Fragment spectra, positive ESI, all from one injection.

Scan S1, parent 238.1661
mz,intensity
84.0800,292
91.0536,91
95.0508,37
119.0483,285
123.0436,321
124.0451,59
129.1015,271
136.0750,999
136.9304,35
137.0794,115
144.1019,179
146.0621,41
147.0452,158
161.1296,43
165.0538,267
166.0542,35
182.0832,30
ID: Fragments with one fitting formula: 129.1015 C6H13N2O+. No formula scored well. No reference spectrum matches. RT = 0.4 min

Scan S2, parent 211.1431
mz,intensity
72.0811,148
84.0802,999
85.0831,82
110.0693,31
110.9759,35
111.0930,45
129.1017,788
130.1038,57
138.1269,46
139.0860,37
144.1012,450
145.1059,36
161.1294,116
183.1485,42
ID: Best ion formula, uncertain: C11H19N2O2+. Confidence 0.68. RT = 0.4 min.
Assigned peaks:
m/z 72.0811 C4H10N+
m/z 84.0802 C5H10N+
m/z 129.1017 C6H13N2O+ loss of C5H6O
m/z 138.1269 C9H16N+ loss of C2H3NO2
m/z 144.1012 C7H14NO2+ loss of C4H5N
m/z 183.1485 C10H19N2O+ loss of CO

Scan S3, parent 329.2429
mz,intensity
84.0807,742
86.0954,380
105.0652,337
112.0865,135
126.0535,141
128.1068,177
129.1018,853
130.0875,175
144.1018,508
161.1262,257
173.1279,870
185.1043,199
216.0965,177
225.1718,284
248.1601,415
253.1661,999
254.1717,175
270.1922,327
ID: Fragments with one fitting formula: 173.1279 C8H17N2O2+, 144.1018 C7H14NO2+, 129.1018 C6H13N2O+, 128.1068 C7H14NO+, 112.0865 C5H10N3+, 105.0652 C3H9N2O2+, 86.0954 C5H12N+, 84.0807 C5H10N+. Often a marker: 86.0954 (leucine or isoleucine immonium), 84.0807 (lysine or pipecolate immonium); isomers are possible. No formula scored well. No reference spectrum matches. RT = 0.5 min

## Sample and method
Organism or sample type: Mus musculus
MS platform: impact
Study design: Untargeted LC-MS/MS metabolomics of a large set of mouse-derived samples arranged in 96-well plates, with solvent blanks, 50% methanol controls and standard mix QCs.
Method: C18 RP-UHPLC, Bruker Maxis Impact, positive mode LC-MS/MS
Keywords: GNPS, Metabolomics, mus musculus
